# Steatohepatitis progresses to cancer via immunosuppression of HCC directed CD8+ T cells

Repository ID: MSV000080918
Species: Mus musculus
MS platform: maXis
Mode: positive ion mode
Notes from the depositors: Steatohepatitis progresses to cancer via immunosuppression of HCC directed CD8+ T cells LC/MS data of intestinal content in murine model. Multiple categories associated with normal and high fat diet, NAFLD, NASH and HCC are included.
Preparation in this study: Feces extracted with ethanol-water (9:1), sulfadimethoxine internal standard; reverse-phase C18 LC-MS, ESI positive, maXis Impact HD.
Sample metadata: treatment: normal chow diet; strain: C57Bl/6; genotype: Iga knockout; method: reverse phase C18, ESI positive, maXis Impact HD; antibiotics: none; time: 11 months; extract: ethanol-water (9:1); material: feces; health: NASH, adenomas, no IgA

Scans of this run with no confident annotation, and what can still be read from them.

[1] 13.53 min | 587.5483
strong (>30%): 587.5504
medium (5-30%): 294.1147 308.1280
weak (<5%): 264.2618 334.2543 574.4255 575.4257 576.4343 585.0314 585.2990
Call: Ion formula C36H72N2NaO2+; adduct and structure open. This ion alone may not settle the call.

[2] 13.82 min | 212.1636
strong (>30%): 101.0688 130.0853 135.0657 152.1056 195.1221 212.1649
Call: Ion formula C12H22NO2+; adduct and structure open. This scan alone may not settle the call.

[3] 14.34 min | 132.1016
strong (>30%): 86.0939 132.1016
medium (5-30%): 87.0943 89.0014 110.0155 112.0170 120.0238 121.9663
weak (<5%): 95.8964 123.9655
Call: Best ion formula, uncertain: C6H14NO2+.

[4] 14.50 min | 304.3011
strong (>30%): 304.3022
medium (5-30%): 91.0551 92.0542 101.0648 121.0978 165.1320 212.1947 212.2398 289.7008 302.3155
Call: Ion formula C21H38N+; adduct and structure open.

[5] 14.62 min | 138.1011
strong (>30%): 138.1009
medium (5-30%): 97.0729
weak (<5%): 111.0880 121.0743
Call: Best ion formula, uncertain: C5H13N3Na+. Estimated probability 0.64.
Peak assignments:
- 138.1009: C5H13N3Na+ (precursor)
- 121.0743: C5H10N2Na+ (loss of NH3)
- 97.0729: C3H10N2Na+ (loss of C2H3N)

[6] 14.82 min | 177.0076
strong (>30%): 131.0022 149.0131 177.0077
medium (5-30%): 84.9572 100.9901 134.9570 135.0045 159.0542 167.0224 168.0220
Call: Reads as metal adduct ion. This scan alone may not settle the call. Estimated probability 0.95.

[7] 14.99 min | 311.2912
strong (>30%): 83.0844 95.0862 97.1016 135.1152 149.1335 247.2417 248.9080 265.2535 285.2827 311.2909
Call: Low-mass fragments fit 97.1016 C7H13+, 95.0862 C7H11+, 83.0844 C6H11+.

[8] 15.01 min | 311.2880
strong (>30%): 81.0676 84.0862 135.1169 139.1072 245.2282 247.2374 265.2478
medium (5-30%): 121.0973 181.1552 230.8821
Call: Unassigned.
